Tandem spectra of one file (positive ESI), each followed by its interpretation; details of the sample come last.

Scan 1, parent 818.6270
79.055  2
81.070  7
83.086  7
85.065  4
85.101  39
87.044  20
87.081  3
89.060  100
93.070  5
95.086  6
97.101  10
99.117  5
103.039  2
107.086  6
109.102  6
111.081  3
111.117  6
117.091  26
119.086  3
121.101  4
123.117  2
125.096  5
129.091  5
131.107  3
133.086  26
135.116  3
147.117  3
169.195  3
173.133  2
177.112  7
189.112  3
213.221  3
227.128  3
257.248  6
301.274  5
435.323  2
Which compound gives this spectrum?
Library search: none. No formula scored well. Fragments with one fitting formula: 117.091 C6H13O2+, 111.117 C8H15+, 109.102 C8H13+, 107.086 C8H11+, 97.101 C7H13+, 95.086 C7H11+, 89.060 C4H9O2+, 87.044 C4H7O2+, 85.101 C6H13+, 83.086 C6H11+, 81.070 C6H9+. Possible markers: 89.060 (polyethylene glycol unit). RT = 7.1 min

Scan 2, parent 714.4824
79.055  22 C6H7+
81.070  38 C6H9+
83.086  58 C6H11+
85.065  15 C5H9O+
91.055  16 C7H7+
93.070  38 C7H9+
95.086  46 C7H11+
97.101  49 C7H13+
105.070  16 C8H9+
107.086  43 C8H11+
109.101  51 C8H13+
111.081  30 C7H11O+
119.086  19 C9H11+
121.101  29
125.096  78
135.080  16
135.117  26 C10H15+
139.076  17 C8H11O2+
147.117  22 C11H15+
157.086  22 C8H13O3+
171.102  16 C9H15O3+
175.097  36 C8H15O4+
183.139  16 C11H19O2+
189.112  51 C9H17O4+
213.112  72 C11H17O4+
227.128  100 C12H19O4+
227.201  34 C14H27O2+
245.138  19 C12H21O5+
261.222  15 C18H29O+
279.233  30 C18H31O2+
383.205  33
401.219  35 C20H33O8+
505.357  14
509.346  31
523.367  34
679.440  19 C38H63O10+ (H2O + NH3 lost)
What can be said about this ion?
Tentative composition C38H68NO11+. Confidence 0.55. RT = 7.1 min

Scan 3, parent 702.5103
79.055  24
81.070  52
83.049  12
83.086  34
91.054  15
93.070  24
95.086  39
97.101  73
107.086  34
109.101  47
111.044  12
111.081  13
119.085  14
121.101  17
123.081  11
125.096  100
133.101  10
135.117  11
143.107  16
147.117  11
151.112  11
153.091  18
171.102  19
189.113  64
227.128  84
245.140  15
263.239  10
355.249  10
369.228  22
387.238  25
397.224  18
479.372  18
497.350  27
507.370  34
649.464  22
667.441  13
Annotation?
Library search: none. Formula candidates: C38H73NO8P+ (93% of fragment height). Fragments with one fitting formula: 171.102 C9H15O3+, 151.112 C10H15O+, 147.117 C11H15+, 143.107 C8H15O2+, 135.117 C10H15+, 119.085 C9H11+, 111.081 C7H11O+, 111.044 C6H7O2+, 109.101 C8H13+, 107.086 C8H11+, 97.101 C7H13+, 95.086 C7H11+, 93.070 C7H9+, 91.054 C7H7+, 83.086 C6H11+, 83.049 C5H7O+, 81.070 C6H9+, 79.055 C6H7+. Possible markers: 91.054 (benzyl or tropylium). RT = 7.1 min

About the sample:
Species named by the depositors: Homo sapiens
Instrument: Q Exactive
Preparation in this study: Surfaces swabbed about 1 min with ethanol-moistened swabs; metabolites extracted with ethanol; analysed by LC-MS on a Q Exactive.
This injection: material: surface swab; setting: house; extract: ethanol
Study: Homechem LCMS data
Keywords: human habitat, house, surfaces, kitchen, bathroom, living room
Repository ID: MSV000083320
